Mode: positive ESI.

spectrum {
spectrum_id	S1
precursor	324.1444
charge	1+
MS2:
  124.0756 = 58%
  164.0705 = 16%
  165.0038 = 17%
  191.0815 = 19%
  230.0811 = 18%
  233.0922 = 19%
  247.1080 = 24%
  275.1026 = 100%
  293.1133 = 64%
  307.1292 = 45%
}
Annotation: Best ion formula, uncertain: C16H22NO6+. A better scan would help confirm this. Some main peaks are unassigned, so the spectrum may be mixed. Retention time: 204 s.

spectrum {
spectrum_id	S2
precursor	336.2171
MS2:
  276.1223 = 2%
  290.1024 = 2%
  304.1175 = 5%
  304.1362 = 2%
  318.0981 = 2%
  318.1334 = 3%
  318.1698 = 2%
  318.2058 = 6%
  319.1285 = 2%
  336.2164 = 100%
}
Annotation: Best ion formula, uncertain: C19H30NO4+. Retention time: 206 s.

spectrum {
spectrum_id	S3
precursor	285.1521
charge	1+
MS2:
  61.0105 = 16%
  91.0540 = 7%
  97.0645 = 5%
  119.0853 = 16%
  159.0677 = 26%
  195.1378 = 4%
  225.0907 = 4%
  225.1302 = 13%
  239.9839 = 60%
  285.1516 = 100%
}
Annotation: Losses from the precursor: C2H4O2 to 225.1302. Fragments with one fitting formula: 119.0853 C9H11+, 97.0645 C6H9O+, 91.0540 C7H7+. Retention time: 207 s.

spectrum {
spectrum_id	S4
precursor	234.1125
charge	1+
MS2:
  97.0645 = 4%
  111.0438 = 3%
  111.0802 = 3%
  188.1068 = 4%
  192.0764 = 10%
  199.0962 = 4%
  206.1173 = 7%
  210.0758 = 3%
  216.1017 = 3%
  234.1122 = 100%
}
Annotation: Best ion formula, uncertain: C13H16NO3+. Estimated probability 0.72. Retention time: 207 s.
Peaks: 97.0645 C6H9O+; 111.0438 C6H7O2+; 111.0802 C7H11O+; 188.1068 C12H14NO+ (CH2O2 lost); 206.1173 C12H16NO2+ (CO lost); 216.1017 C13H14NO2+ (H2O lost); 234.1122 C13H16NO3+ (precursor)

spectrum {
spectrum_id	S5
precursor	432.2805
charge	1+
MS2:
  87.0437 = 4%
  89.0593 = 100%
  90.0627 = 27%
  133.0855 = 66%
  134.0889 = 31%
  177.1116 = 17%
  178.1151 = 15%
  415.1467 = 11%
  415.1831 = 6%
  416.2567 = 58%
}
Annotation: [M+NH4]+ of C18H38O10, probably Nonaethylene glycol, OCCOCCOCCOCCOCCOCCOCCOCCOCCO. Estimated probability 0.84. Retention time: 209 s.
Peaks: 87.0437 C4H7O2+; 89.0593 C4H9O2+ (*CCOCCO); 133.0855 C6H13O3+ (*CCOCCOCCO); 177.1116 C8H17O4+ (*CCOCCOCCOCCO)
Possible structures for C18H38O10 [M+NH4]+ (probability): Nonaethylene glycol, OCCOCCOCCOCCOCCOCCOCCOCCOCCO (84%); other (16%)

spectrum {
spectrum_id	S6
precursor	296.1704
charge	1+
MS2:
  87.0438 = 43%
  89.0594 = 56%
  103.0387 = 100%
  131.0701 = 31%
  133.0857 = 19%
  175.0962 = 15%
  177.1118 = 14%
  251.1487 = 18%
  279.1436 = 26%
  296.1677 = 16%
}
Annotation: Tentatively 1,4,7,10,13,16-hexaoxacyclooctadecan-2-one, O=C1COCCOCCOCCOCCOCCO1 (C12H22O7, [M+NH4]+). Estimated probability 0.64. Retention time: 209 s.
Peaks: 87.0438 C4H7O2+; 89.0594 C4H9O2+; 103.0387 C4H7O3+; 131.0701 C6H11O3+; 133.0857 C6H13O3+; 175.0962 C8H15O4+; 177.1118 C8H17O4+; 251.1487 C11H23O6+ (CH3NO lost); 279.1436 C12H23O7+ (NH3 lost); 296.1677 C12H26NO7+ (precursor)
Possible structures for C12H22O7 [M+NH4]+ (probability): 1,4,7,10,13,16-hexaoxacyclooctadecan-2-one, O=C1COCCOCCOCCOCCOCCO1 (64%); other (36%)

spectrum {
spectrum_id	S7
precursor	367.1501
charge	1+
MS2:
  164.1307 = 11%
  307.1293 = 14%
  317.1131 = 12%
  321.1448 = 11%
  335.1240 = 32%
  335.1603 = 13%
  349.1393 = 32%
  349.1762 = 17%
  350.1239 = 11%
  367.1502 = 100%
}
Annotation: Ion C17H23N2O7+, likely [M+H]+ of C17H22N2O7; structure open. A better scan would help confirm this. Estimated probability 0.74. Retention time: 210 s.
Peaks: 164.1307 C10H16N2+•; 307.1293 C15H19N2O5+ (C2H4O2 lost); 317.1131 C16H17N2O5+ (CH6O2 lost); 321.1448 C16H21N2O5+ (CH2O2 lost); 335.1240 C16H19N2O6+ (CH4O lost); 349.1393 C17H21N2O6+ (H2O lost); 367.1502 C17H23N2O7+ (precursor)

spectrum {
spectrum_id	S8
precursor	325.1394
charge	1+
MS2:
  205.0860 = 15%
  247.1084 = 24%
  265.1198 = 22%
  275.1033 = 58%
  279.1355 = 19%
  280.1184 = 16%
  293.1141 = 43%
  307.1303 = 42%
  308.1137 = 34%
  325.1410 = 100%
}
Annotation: Losses from the precursor: CH3NO to 280.1184. Retention time: 210 s.

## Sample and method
MS platform: Orbitrap Fusion Lumos
Method: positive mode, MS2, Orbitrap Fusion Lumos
Material: marine dissolved organic matter
Title: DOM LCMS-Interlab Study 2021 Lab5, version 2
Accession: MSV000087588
